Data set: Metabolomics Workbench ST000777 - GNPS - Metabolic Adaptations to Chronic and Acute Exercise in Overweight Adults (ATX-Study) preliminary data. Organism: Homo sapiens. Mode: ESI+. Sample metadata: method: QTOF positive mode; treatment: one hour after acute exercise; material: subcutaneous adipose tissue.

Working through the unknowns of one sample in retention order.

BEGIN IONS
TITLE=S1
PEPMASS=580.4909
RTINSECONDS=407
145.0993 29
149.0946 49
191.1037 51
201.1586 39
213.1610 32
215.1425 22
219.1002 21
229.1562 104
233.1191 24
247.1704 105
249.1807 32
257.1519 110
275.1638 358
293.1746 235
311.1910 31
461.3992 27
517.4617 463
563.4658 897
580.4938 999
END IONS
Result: Ion C35H66NO5+, likely [M+NH4]+ of C35H62O5; structure open.
Peaks:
m/z 580.4938 C35H66NO5+ precursor
m/z 563.4658 C35H63O5+ (loss of NH3)
m/z 517.4617 C34H61O3+ (loss of CH5NO2)
m/z 293.1746 C17H25O4+
m/z 275.1638 C17H23O3+
m/z 247.1704 C16H23O2+

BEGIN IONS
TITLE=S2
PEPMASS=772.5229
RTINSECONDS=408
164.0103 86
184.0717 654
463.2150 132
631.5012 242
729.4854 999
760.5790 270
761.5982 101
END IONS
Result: Best ion formula, uncertain: C43H76NNaO7P+. Likely class: Glycerophospholipids.
Peaks:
m/z 729.4854 C41H71NaO7P+ (loss of C2H5N)

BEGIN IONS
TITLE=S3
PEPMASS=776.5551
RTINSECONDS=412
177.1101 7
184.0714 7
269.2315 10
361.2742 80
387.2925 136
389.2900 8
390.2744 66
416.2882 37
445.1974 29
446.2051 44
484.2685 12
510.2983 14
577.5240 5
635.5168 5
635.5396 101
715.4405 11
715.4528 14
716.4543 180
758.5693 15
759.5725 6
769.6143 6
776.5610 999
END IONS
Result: Ion formula C45H79NO7P+; adduct and structure open. Likely class: Glycerophospholipids.
Peaks:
m/z 776.5610 C45H79NO7P+ precursor
m/z 635.5396 C43H71O3+
m/z 510.2983 C27H45NO6P+
m/z 390.2744 C24H38O4+•
m/z 387.2925 C28H37N+•
m/z 361.2742 C23H37O3+

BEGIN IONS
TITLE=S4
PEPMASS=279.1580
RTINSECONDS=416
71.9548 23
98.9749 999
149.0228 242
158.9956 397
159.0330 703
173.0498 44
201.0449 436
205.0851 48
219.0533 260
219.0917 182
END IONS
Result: Likely calcium adduct ion: CaC10H27N2O4+.

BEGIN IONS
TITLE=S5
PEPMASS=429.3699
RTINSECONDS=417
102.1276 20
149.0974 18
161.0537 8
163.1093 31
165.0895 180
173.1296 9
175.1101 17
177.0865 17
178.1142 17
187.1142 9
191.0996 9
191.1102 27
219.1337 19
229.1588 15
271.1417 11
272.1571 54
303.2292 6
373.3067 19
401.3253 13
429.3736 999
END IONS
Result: Best ion formula, uncertain: C29H49O2+. This scan alone may not settle the call.

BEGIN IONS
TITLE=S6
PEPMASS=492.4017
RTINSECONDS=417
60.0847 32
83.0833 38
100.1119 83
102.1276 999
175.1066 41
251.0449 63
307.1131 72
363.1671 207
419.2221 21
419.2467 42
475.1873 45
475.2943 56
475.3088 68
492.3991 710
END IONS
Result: Low-mass fragments fit 102.1276 C6H16N+, 100.1119 C6H14N+.

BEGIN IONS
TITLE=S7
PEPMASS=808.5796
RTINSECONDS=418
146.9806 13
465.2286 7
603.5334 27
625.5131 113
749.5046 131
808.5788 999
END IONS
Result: Best ion formula, uncertain: C44H84NNaO8P+.

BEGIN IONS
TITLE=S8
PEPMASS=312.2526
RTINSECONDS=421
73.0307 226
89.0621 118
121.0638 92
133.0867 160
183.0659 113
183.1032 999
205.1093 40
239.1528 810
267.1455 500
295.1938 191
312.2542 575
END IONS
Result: Ion formula C18H34NO3+; adduct and structure open.

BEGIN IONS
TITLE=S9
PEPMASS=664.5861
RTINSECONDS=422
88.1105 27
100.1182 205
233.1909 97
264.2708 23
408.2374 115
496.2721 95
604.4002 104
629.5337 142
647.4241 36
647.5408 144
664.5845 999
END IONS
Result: Best ion formula, uncertain: C41H78NO5+. This scan alone may not settle the call.

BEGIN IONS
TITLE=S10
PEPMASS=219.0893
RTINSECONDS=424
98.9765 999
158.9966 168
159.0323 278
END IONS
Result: Reads as metal adduct ion.

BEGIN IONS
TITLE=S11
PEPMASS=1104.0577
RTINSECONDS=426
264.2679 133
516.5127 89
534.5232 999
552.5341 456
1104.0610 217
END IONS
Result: Best ion formula, uncertain: C70H139N2O6+. Some main peaks are unassigned, so the spectrum may be mixed.

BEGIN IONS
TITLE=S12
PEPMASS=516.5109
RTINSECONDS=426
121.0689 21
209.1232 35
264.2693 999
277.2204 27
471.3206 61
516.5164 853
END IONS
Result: A weak lead: Cer 35:1;O2, C35H69NO3, [M+H-2H2O]+.
Peaks:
m/z 516.5164 C35H66NO+ precursor
m/z 264.2693 C18H34N+

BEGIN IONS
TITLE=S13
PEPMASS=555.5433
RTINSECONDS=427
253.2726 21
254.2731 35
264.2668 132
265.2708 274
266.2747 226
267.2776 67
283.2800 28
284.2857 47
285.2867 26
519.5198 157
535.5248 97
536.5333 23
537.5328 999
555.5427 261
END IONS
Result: Formula candidates: C34H71N2O3+ (score 0.64, explains 24%). If right, neutral C34H70N2O3, [M+H]+. Precursor loses H2O to 537.5328.

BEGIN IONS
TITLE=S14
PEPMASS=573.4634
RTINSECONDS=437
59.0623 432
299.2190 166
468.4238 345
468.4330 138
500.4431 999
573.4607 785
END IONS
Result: Best ion formula, uncertain: C35H66KO3+. This ion alone may not settle the call.

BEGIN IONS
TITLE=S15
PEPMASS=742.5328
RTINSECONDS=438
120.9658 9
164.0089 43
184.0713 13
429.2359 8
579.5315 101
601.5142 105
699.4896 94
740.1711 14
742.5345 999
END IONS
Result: Best ion formula, uncertain: C39H78NNaO8P+. Likely class: Glycerophospholipids.
Peaks:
m/z 742.5345 C39H78NNaO8P+ precursor
m/z 699.4896 C37H73NaO8P+ (loss of C2H5N)
m/z 601.5142 C37H70NaO4+
m/z 429.2359 C20H39NaO6P+
m/z 164.0089 C2H8NNaO4P+

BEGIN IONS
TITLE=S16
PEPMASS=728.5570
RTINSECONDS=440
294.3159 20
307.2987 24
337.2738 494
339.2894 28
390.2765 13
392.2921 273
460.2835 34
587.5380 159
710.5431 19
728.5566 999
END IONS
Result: A weak lead: PE O-36:3, C41H78NO7P, [M+H]+.
Peaks:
m/z 728.5566 C41H79NO7P+ precursor
m/z 587.5380 C39H71O3+
m/z 460.2835 C23H43NO6P+
m/z 392.2921 C20H43NO4P+
m/z 339.2894 C21H39O3+
m/z 337.2738 C21H37O3+
m/z 307.2987 C21H39O+
m/z 294.3159 C20H40N+
